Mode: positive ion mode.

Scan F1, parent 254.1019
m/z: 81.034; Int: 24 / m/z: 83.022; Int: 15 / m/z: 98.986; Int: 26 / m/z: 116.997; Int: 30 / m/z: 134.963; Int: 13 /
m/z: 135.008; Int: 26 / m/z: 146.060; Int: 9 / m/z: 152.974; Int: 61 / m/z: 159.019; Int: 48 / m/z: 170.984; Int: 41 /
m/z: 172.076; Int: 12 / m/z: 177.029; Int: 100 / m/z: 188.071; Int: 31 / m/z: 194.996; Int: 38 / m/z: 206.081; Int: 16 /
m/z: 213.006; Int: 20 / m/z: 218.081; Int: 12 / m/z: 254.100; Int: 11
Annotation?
Probably not a sample metabolite as such: calcium adduct ion, CaC6H20N3O5+. Elutes at 12 s.

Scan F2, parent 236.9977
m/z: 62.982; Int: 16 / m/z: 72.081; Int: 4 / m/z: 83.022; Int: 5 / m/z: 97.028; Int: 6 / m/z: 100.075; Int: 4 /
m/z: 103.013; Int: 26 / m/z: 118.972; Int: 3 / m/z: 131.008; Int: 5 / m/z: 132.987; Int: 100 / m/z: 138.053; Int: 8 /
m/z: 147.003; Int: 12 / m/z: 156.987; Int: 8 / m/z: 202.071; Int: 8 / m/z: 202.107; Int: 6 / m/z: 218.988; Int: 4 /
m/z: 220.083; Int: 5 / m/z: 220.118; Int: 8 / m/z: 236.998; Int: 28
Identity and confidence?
Reads as inorganic or metal-containing ion. A better scan would help confirm this. Elutes at 18 s.

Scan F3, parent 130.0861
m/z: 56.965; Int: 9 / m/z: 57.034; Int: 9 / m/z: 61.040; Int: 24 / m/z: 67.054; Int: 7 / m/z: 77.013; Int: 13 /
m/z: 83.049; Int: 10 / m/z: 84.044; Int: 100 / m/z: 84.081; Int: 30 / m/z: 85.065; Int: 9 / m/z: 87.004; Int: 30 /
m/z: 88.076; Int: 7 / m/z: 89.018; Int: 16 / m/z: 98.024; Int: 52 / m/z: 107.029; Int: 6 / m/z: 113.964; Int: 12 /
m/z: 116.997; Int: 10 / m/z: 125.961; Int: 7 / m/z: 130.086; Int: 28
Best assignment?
Ion C6H12NO2+, likely [M+H]+ of C6H11NO2; structure open. Elutes at 12 s.

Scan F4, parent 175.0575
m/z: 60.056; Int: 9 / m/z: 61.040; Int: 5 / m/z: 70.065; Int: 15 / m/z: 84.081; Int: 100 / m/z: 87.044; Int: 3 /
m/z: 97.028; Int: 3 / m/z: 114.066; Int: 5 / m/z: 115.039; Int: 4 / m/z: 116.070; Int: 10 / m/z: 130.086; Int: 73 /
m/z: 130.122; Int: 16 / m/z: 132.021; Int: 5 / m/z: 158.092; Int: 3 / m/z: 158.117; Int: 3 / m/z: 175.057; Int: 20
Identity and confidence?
Fragments with one fitting formula: 114.066 C4H8N3O+, 70.065 C4H8N+. Formula: undetermined. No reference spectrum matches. Elutes at 17 s.

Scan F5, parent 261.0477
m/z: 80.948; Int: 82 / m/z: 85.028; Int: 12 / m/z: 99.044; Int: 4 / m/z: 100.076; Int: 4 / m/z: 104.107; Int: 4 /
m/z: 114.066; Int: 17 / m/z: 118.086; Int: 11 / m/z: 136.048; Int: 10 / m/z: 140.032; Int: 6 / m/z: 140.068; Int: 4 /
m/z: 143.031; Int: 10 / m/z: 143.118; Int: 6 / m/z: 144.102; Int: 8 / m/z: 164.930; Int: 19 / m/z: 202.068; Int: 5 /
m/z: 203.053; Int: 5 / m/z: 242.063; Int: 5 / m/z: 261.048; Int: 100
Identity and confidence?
Fragments with one fitting formula: 114.066 C4H8N3O+, 85.028 C4H5O2+. Formula: undetermined. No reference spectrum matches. Elutes at 16 s.

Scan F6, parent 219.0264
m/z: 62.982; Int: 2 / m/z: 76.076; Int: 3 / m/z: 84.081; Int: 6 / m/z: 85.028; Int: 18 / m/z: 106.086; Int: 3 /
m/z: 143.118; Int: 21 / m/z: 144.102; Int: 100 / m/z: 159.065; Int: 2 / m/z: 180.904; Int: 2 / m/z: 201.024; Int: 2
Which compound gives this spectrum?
Fragments with one fitting formula: 85.028 C4H5O2+. Formula: undetermined. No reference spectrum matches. Elutes at 17 s.

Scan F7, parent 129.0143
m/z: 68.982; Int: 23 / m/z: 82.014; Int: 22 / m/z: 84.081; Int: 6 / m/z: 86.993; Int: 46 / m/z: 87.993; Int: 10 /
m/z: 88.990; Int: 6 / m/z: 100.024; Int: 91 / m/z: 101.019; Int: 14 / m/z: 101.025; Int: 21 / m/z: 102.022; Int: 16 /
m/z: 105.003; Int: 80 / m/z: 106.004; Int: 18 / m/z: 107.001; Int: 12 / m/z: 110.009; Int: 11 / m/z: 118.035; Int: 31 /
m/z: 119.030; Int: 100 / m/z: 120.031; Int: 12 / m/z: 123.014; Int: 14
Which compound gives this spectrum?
Probably not a sample metabolite as such: magnesium adduct ion, MgC2H5N2O3+. Elutes at 13 s.

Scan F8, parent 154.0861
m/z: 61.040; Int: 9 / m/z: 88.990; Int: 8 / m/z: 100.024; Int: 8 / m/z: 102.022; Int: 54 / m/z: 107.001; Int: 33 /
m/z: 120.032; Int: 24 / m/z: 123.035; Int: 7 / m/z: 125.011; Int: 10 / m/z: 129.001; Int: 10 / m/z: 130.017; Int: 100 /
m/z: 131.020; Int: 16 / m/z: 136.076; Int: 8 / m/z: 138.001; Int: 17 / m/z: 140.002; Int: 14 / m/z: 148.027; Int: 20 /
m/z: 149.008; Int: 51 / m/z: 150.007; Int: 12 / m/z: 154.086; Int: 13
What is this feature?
Best ion formula, uncertain: C8H12NO2+. Another ion of the same compound would help confirm this. Some main peaks are unassigned, so the spectrum may be mixed. Elutes at 14 s.

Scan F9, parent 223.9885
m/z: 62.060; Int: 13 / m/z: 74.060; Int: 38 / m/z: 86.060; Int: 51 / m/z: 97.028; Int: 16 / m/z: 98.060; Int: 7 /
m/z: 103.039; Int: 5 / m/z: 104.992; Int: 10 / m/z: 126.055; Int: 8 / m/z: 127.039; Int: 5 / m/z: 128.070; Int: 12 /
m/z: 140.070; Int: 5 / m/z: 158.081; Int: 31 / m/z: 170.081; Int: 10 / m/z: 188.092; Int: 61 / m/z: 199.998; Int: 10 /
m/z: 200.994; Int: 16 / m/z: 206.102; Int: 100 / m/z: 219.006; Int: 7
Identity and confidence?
Reads as inorganic or metal-containing ion. A better scan would help confirm this. Elutes at 14 s.

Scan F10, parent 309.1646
m/z: 81.034; Int: 16 (C5H5O+) / m/z: 83.022; Int: 33 / m/z: 84.081; Int: 100 (C5H10N+) / m/z: 114.893; Int: 17 / m/z: 128.070; Int: 90 (C6H10NO2+) /
m/z: 130.050; Int: 18 (C5H8NO3+) / m/z: 130.086; Int: 43 (C6H12NO2+ from *CCCCC(N)C(=O)O) / m/z: 136.048; Int: 57 / m/z: 159.112; Int: 17 (C7H15N2O2+ from *CNCCCCC(N)C(=O)O) / m/z: 208.060; Int: 17 /
m/z: 225.089; Int: 16 / m/z: 225.123; Int: 84 (C11H17N2O3+ (loss of CH8O4)) / m/z: 226.014; Int: 48 / m/z: 273.108; Int: 19 / m/z: 273.144; Int: 36 (C12H21N2O5+ (loss of 2 H2O)) /
m/z: 274.035; Int: 40 / m/z: 291.155; Int: 30 (C12H23N2O6+ (loss of H2O)) / m/z: 309.165; Int: 45 (C12H25N2O7+ precursor)
Identity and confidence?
[M+H]+ of C12H24N2O7, probably fructosyl-lysine, NC(CCCCNCC(=O)C(O)C(O)C(O)CO)C(=O)O. Elutes at 15 s.
Structure candidates for C12H24N2O7 [M+H]+, most likely first: 76% fructosyl-lysine, NC(CCCCNCC(=O)C(O)C(O)C(O)CO)C(=O)O; 24% other

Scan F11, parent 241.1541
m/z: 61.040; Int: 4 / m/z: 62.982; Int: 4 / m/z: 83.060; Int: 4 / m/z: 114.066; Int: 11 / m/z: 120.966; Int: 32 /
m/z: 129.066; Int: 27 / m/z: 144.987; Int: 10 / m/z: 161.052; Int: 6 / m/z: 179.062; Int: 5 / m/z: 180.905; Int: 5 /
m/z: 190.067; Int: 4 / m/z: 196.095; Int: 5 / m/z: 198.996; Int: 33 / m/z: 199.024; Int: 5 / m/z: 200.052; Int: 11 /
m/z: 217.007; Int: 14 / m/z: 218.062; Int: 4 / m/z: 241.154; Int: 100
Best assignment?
Best ion formula, uncertain: C12H21N2O3+. The call may need more than this one scan. Elutes at 18 s.

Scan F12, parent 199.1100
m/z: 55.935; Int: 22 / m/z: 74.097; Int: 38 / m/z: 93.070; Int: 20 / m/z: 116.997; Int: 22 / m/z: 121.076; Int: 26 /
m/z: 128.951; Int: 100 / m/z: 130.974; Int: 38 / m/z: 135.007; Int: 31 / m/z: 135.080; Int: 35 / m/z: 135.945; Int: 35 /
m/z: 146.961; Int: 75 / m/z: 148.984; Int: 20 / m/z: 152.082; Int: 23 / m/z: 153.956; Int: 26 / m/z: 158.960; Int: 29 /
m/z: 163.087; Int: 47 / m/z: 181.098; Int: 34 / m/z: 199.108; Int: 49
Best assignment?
Fragments with one fitting formula: 135.080 C9H11O+, 93.070 C7H9+, 74.097 C4H12N+. Formula: undetermined. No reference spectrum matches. Elutes at 12 s.

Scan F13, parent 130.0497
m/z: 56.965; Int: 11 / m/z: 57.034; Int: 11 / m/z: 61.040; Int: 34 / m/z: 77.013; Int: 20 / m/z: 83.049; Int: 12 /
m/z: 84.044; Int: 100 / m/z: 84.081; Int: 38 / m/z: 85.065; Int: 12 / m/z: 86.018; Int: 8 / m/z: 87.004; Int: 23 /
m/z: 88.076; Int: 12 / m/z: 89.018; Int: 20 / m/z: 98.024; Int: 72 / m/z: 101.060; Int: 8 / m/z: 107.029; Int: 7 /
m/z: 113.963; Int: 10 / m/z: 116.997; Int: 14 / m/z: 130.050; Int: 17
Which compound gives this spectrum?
Ion C5H8NO3+, likely [M+H]+ of C5H7NO3; structure open. Elutes at 12 s.

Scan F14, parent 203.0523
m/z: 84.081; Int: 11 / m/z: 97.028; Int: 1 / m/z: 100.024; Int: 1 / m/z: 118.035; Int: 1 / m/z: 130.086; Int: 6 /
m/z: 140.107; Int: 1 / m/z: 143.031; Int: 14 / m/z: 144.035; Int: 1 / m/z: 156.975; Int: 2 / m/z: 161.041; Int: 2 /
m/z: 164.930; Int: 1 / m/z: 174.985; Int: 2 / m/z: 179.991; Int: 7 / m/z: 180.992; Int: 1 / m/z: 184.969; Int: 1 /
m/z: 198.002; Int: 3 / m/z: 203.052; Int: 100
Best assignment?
Neutral losses: C2H4O2 to 143.031. Formula: undetermined. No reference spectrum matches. Elutes at 14 s.

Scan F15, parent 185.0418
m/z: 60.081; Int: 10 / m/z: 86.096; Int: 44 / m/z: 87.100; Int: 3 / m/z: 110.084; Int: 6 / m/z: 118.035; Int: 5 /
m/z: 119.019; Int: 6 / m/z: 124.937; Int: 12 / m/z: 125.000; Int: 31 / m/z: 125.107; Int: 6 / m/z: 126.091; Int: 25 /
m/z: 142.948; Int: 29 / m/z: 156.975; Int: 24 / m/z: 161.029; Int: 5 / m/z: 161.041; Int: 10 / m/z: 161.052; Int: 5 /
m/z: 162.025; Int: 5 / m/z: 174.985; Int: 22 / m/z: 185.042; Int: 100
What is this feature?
Formula: undetermined. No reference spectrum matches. Elutes at 14 s.

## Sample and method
Species: Homo sapiens
MS platform: Q Exactive
Preparation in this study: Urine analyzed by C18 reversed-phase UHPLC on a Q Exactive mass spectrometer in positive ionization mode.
Material: urine
Clinical group: type 1 diabetes
Method: C18 RP-UHPLC positive mode, Q Exactive
Title: SEED Grants - - Urine
Repository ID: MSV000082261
